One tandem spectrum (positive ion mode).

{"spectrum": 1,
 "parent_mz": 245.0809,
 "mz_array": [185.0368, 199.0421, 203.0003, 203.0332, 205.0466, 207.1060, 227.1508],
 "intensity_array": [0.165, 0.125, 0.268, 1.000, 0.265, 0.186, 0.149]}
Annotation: Ion formula probably C14H13O4+. Observed at 116 s.

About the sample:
Mass spectrometer: maXis
This injection: run type: blank
Study: Staphylococcus healthy skin isolates
Accession: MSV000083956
